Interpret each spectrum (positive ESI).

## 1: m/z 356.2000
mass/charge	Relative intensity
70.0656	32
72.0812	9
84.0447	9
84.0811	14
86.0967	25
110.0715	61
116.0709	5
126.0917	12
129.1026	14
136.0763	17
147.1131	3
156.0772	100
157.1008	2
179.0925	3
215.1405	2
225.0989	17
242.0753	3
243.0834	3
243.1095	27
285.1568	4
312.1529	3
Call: Fragments with one fitting formula: 156.0772 C6H10N3O2+, 136.0763 C8H10NO+, 129.1026 C6H13N2O+, 126.0917 C7H12NO+, 110.0715 C5H8N3+, 86.0967 C5H12N+, 84.0811 C5H10N+, 84.0447 C4H6NO+, 72.0812 C4H10N+, 70.0656 C4H8N+. Often a marker: 136.0763 (tyrosine immonium), 110.0715 (histidine immonium), 86.0967 (leucine or isoleucine immonium); isomers are possible. Formula candidates: C17H30N3O3S+ 0.47. Retention 34 s.

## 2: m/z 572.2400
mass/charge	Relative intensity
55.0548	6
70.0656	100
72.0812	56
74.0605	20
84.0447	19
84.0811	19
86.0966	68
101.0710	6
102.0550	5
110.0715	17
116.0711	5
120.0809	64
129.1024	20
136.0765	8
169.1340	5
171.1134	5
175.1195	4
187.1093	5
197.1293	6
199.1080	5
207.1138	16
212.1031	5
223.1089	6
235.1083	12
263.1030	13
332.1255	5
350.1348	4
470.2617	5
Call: Fragments with one fitting formula: 171.1134 C8H15N2O2+, 136.0765 C8H10NO+, 129.1024 C6H13N2O+, 120.0809 C8H10N+, 110.0715 C5H8N3+, 102.0550 C4H8NO2+, 101.0710 C4H9N2O+, 86.0966 C5H12N+, 84.0811 C5H10N+, 84.0447 C4H6NO+, 74.0605 C3H8NO+, 72.0812 C4H10N+, 70.0656 C4H8N+, 55.0548 C4H7+. Often a marker: 120.0809 (phenylalanine immonium), 110.0715 (histidine immonium), 86.0966 (leucine or isoleucine immonium); isomers are possible. Formula candidates: C32H34N3O7+ 0.12. Retention 161 s.

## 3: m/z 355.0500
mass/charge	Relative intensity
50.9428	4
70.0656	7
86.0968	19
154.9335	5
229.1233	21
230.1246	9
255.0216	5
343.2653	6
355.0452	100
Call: Fragments with one fitting formula: 86.0968 C5H12N+, 70.0656 C4H8N+. Often a marker: 86.0968 (leucine or isoleucine immonium), 70.0656 (proline immonium); isomers are possible. Retention 217 s.

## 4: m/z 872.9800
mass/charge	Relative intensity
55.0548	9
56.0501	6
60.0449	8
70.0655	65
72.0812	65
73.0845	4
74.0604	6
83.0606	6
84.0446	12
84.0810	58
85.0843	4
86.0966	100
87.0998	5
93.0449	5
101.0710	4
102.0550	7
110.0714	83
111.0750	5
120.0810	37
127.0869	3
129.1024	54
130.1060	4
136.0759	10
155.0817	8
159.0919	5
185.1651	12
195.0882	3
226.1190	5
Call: Fragments with one fitting formula: 155.0817 C7H11N2O2+, 136.0759 C8H10NO+, 129.1024 C6H13N2O+, 120.0810 C8H10N+, 110.0714 C5H8N3+, 102.0550 C4H8NO2+, 86.0966 C5H12N+, 84.0810 C5H10N+, 84.0446 C4H6NO+, 83.0606 C4H7N2+, 74.0604 C3H8NO+, 72.0812 C4H10N+, 70.0655 C4H8N+, 60.0449 C2H6NO+, 56.0501 C3H6N+, 55.0548 C4H7+. Often a marker: 120.0810 (phenylalanine immonium), 110.0714 (histidine immonium), 86.0966 (leucine or isoleucine immonium); isomers are possible. Retention 263 s.

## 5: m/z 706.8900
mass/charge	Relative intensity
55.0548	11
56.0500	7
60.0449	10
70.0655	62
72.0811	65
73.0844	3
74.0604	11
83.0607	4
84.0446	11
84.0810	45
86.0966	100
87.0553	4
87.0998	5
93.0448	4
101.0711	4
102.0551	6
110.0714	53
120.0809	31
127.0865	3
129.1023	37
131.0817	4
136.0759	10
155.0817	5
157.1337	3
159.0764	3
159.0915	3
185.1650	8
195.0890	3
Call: Fragments with one fitting formula: 155.0817 C7H11N2O2+, 136.0759 C8H10NO+, 129.1023 C6H13N2O+, 120.0809 C8H10N+, 110.0714 C5H8N3+, 102.0551 C4H8NO2+, 86.0966 C5H12N+, 84.0810 C5H10N+, 84.0446 C4H6NO+, 74.0604 C3H8NO+, 72.0811 C4H10N+, 70.0655 C4H8N+, 60.0449 C2H6NO+, 56.0500 C3H6N+, 55.0548 C4H7+. Often a marker: 120.0809 (phenylalanine immonium), 110.0714 (histidine immonium), 86.0966 (leucine or isoleucine immonium); isomers are possible. Retention 267 s.

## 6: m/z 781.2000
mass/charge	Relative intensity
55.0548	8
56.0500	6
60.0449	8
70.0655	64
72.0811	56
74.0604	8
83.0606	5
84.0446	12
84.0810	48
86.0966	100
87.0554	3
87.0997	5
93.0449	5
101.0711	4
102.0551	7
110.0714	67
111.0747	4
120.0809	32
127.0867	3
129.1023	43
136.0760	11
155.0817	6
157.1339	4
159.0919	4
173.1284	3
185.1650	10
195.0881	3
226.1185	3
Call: Fragments with one fitting formula: 155.0817 C7H11N2O2+, 136.0760 C8H10NO+, 129.1023 C6H13N2O+, 120.0809 C8H10N+, 110.0714 C5H8N3+, 102.0551 C4H8NO2+, 86.0966 C5H12N+, 84.0810 C5H10N+, 84.0446 C4H6NO+, 83.0606 C4H7N2+, 74.0604 C3H8NO+, 72.0811 C4H10N+, 70.0655 C4H8N+, 60.0449 C2H6NO+, 56.0500 C3H6N+, 55.0548 C4H7+. Often a marker: 120.0809 (phenylalanine immonium), 110.0714 (histidine immonium), 86.0966 (leucine or isoleucine immonium); isomers are possible. Retention 267 s.

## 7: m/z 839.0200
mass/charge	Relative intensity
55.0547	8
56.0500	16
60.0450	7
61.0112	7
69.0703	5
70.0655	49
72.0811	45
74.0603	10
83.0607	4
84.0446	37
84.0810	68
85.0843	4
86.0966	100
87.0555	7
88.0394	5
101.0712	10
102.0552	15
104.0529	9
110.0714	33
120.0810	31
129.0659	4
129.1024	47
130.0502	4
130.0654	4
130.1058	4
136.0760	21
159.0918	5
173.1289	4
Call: Fragments with one fitting formula: 136.0760 C8H10NO+, 129.1024 C6H13N2O+, 120.0810 C8H10N+, 110.0714 C5H8N3+, 102.0552 C4H8NO2+, 101.0712 C4H9N2O+, 87.0555 C3H7N2O+, 86.0966 C5H12N+, 84.0810 C5H10N+, 84.0446 C4H6NO+, 74.0603 C3H8NO+, 72.0811 C4H10N+, 70.0655 C4H8N+, 69.0703 C5H9+, 60.0450 C2H6NO+, 56.0500 C3H6N+, 55.0547 C4H7+. Often a marker: 136.0760 (tyrosine immonium), 120.0810 (phenylalanine immonium), 110.0714 (histidine immonium); isomers are possible. Retention 270 s.

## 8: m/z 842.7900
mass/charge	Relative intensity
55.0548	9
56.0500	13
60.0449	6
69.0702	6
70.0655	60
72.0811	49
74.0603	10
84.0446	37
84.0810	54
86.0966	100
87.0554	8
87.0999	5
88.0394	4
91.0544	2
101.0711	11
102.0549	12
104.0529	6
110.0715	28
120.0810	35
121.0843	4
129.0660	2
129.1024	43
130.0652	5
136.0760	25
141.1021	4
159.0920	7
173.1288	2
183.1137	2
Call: Fragments with one fitting formula: 159.0920 C10H11N2+, 136.0760 C8H10NO+, 129.1024 C6H13N2O+, 120.0810 C8H10N+, 110.0715 C5H8N3+, 102.0549 C4H8NO2+, 101.0711 C4H9N2O+, 87.0554 C3H7N2O+, 86.0966 C5H12N+, 84.0810 C5H10N+, 84.0446 C4H6NO+, 74.0603 C3H8NO+, 72.0811 C4H10N+, 70.0655 C4H8N+, 69.0702 C5H9+, 60.0449 C2H6NO+, 56.0500 C3H6N+, 55.0548 C4H7+. Often a marker: 136.0760 (tyrosine immonium), 120.0810 (phenylalanine immonium), 110.0715 (histidine immonium); isomers are possible. Retention 272 s.

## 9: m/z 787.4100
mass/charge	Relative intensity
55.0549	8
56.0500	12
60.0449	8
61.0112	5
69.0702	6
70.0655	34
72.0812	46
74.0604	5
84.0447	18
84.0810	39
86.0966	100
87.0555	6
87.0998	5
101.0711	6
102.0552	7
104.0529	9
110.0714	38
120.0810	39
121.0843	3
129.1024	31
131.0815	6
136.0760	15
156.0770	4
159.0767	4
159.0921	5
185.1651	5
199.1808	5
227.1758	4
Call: Fragments with one fitting formula: 159.0921 C10H11N2+, 136.0760 C8H10NO+, 131.0815 C5H11N2O2+, 129.1024 C6H13N2O+, 120.0810 C8H10N+, 110.0714 C5H8N3+, 102.0552 C4H8NO2+, 101.0711 C4H9N2O+, 87.0555 C3H7N2O+, 86.0966 C5H12N+, 84.0810 C5H10N+, 84.0447 C4H6NO+, 74.0604 C3H8NO+, 72.0812 C4H10N+, 70.0655 C4H8N+, 69.0702 C5H9+, 60.0449 C2H6NO+, 56.0500 C3H6N+, 55.0549 C4H7+. Often a marker: 136.0760 (tyrosine immonium), 120.0810 (phenylalanine immonium), 110.0714 (histidine immonium); isomers are possible. Retention 276 s.

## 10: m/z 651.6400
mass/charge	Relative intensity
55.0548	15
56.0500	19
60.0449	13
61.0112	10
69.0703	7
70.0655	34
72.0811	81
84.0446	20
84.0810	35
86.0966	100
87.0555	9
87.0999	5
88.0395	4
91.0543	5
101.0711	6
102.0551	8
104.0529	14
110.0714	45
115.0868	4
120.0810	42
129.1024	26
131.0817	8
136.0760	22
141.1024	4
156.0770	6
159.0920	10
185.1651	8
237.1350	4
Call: Fragments with one fitting formula: 159.0920 C10H11N2+, 156.0770 C6H10N3O2+, 136.0760 C8H10NO+, 131.0817 C5H11N2O2+, 129.1024 C6H13N2O+, 120.0810 C8H10N+, 110.0714 C5H8N3+, 102.0551 C4H8NO2+, 101.0711 C4H9N2O+, 87.0555 C3H7N2O+, 86.0966 C5H12N+, 84.0810 C5H10N+, 84.0446 C4H6NO+, 72.0811 C4H10N+, 70.0655 C4H8N+, 69.0703 C5H9+, 60.0449 C2H6NO+, 56.0500 C3H6N+, 55.0548 C4H7+. Often a marker: 136.0760 (tyrosine immonium), 120.0810 (phenylalanine immonium), 110.0714 (histidine immonium); isomers are possible. Retention 277 s.

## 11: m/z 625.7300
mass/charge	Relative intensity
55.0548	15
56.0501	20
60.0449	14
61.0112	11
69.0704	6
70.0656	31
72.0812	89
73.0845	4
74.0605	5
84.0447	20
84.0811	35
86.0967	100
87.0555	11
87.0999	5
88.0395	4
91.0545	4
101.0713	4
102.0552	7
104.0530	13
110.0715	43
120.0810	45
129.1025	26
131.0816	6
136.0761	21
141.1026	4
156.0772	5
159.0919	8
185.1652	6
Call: Fragments with one fitting formula: 159.0919 C10H11N2+, 136.0761 C8H10NO+, 131.0816 C5H11N2O2+, 129.1025 C6H13N2O+, 120.0810 C8H10N+, 110.0715 C5H8N3+, 102.0552 C4H8NO2+, 87.0555 C3H7N2O+, 86.0967 C5H12N+, 84.0811 C5H10N+, 84.0447 C4H6NO+, 72.0812 C4H10N+, 70.0656 C4H8N+, 69.0704 C5H9+, 60.0449 C2H6NO+, 56.0501 C3H6N+, 55.0548 C4H7+. Often a marker: 136.0761 (tyrosine immonium), 120.0810 (phenylalanine immonium), 110.0715 (histidine immonium); isomers are possible. Retention 277 s.

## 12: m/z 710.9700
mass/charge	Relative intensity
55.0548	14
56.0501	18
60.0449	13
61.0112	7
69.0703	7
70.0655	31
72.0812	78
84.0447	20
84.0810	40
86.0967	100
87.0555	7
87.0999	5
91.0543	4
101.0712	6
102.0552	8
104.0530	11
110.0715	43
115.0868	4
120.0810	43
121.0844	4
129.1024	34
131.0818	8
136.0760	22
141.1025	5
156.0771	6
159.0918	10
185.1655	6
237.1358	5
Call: Fragments with one fitting formula: 159.0918 C10H11N2+, 156.0771 C6H10N3O2+, 136.0760 C8H10NO+, 131.0818 C5H11N2O2+, 129.1024 C6H13N2O+, 120.0810 C8H10N+, 110.0715 C5H8N3+, 102.0552 C4H8NO2+, 101.0712 C4H9N2O+, 87.0555 C3H7N2O+, 86.0967 C5H12N+, 84.0810 C5H10N+, 84.0447 C4H6NO+, 72.0812 C4H10N+, 70.0655 C4H8N+, 69.0703 C5H9+, 60.0449 C2H6NO+, 56.0501 C3H6N+, 55.0548 C4H7+. Often a marker: 136.0760 (tyrosine immonium), 120.0810 (phenylalanine immonium), 110.0715 (histidine immonium); isomers are possible. Retention 281 s.

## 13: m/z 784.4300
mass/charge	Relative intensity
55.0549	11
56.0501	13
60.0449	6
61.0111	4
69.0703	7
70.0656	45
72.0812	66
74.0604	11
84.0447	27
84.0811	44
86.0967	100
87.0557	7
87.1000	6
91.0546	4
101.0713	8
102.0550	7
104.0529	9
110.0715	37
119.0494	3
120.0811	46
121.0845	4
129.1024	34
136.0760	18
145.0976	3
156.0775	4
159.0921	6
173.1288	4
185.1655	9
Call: Fragments with one fitting formula: 159.0921 C10H11N2+, 136.0760 C8H10NO+, 129.1024 C6H13N2O+, 120.0811 C8H10N+, 110.0715 C5H8N3+, 102.0550 C4H8NO2+, 101.0713 C4H9N2O+, 87.0557 C3H7N2O+, 86.0967 C5H12N+, 84.0811 C5H10N+, 84.0447 C4H6NO+, 74.0604 C3H8NO+, 72.0812 C4H10N+, 70.0656 C4H8N+, 69.0703 C5H9+, 60.0449 C2H6NO+, 56.0501 C3H6N+, 55.0549 C4H7+. Often a marker: 136.0760 (tyrosine immonium), 120.0811 (phenylalanine immonium), 110.0715 (histidine immonium); isomers are possible. Retention 284 s.

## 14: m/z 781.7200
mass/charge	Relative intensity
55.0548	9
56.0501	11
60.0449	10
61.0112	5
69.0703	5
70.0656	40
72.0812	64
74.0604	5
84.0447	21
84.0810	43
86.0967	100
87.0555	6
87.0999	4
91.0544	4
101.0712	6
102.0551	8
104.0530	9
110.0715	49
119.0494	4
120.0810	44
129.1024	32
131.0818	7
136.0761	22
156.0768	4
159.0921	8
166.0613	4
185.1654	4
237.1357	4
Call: Fragments with one fitting formula: 159.0921 C10H11N2+, 136.0761 C8H10NO+, 131.0818 C5H11N2O2+, 129.1024 C6H13N2O+, 120.0810 C8H10N+, 110.0715 C5H8N3+, 102.0551 C4H8NO2+, 101.0712 C4H9N2O+, 87.0555 C3H7N2O+, 86.0967 C5H12N+, 84.0810 C5H10N+, 84.0447 C4H6NO+, 74.0604 C3H8NO+, 72.0812 C4H10N+, 70.0656 C4H8N+, 69.0703 C5H9+, 60.0449 C2H6NO+, 56.0501 C3H6N+, 55.0548 C4H7+. Often a marker: 136.0761 (tyrosine immonium), 120.0810 (phenylalanine immonium), 110.0715 (histidine immonium); isomers are possible. Retention 284 s.

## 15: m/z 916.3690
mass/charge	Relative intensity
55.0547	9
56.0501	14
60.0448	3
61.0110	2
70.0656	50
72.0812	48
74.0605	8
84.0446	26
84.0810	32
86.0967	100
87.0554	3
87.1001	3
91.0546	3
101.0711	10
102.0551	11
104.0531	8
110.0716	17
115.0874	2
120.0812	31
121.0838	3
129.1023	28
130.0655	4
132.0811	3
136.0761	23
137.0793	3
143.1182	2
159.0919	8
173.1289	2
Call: Fragments with one fitting formula: 159.0919 C10H11N2+, 136.0761 C8H10NO+, 129.1023 C6H13N2O+, 120.0812 C8H10N+, 110.0716 C5H8N3+, 102.0551 C4H8NO2+, 101.0711 C4H9N2O+, 86.0967 C5H12N+, 84.0810 C5H10N+, 84.0446 C4H6NO+, 74.0605 C3H8NO+, 72.0812 C4H10N+, 70.0656 C4H8N+, 56.0501 C3H6N+, 55.0547 C4H7+. Often a marker: 136.0761 (tyrosine immonium), 120.0812 (phenylalanine immonium), 110.0716 (histidine immonium); isomers are possible. Retention 316 s.

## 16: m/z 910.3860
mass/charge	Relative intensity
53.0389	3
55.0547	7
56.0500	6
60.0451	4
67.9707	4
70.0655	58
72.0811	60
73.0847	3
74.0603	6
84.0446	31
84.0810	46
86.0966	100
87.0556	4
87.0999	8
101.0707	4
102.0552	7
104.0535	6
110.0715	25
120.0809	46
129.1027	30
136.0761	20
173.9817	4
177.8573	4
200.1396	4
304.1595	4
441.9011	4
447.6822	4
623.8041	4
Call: Fragments with one fitting formula: 136.0761 C8H10NO+, 129.1027 C6H13N2O+, 120.0809 C8H10N+, 110.0715 C5H8N3+, 102.0552 C4H8NO2+, 86.0966 C5H12N+, 84.0810 C5H10N+, 84.0446 C4H6NO+, 74.0603 C3H8NO+, 72.0811 C4H10N+, 70.0655 C4H8N+, 56.0500 C3H6N+, 55.0547 C4H7+. Often a marker: 136.0761 (tyrosine immonium), 120.0809 (phenylalanine immonium), 110.0715 (histidine immonium); isomers are possible. Retention 342 s.

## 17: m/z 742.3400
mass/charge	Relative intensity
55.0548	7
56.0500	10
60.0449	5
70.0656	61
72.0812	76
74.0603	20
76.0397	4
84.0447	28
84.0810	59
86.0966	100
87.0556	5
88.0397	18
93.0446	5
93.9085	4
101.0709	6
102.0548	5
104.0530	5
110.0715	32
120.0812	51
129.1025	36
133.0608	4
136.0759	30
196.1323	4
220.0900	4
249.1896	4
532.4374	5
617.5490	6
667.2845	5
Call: Fragments with one fitting formula: 136.0759 C8H10NO+, 129.1025 C6H13N2O+, 120.0812 C8H10N+, 110.0715 C5H8N3+, 102.0548 C4H8NO2+, 101.0709 C4H9N2O+, 88.0397 C3H6NO2+, 86.0966 C5H12N+, 84.0810 C5H10N+, 84.0447 C4H6NO+, 74.0603 C3H8NO+, 72.0812 C4H10N+, 70.0656 C4H8N+, 60.0449 C2H6NO+, 56.0500 C3H6N+, 55.0548 C4H7+. Often a marker: 136.0759 (tyrosine immonium), 120.0812 (phenylalanine immonium), 110.0715 (histidine immonium); isomers are possible. Formula candidates: C34H52N3O15+ 0.23. Retention 351 s.

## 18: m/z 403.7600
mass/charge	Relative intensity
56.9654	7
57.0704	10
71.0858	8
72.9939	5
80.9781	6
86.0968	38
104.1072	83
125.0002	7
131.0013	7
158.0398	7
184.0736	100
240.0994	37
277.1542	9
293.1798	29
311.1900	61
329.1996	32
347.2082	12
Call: Fragments with one fitting formula: 104.1072 C5H14NO+, 86.0968 C5H12N+, 71.0858 C5H11+, 57.0704 C4H9+. Often a marker: 104.1072 (choline); isomers are possible. Retention 376 s.

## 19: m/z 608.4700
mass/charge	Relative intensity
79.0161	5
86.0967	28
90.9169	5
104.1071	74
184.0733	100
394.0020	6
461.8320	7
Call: Fragments with one fitting formula: 104.1071 C5H14NO+, 86.0967 C5H12N+. Often a marker: 104.1071 (choline); isomers are possible. Retention 427 s.

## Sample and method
Source: Mus musculus
MS platform: Q Exactive
Extract: methanol-water (1:1)
Method: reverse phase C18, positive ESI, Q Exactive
Dataset: ABX 3D Mouse Plates 1-16
Keywords: 3DMouse
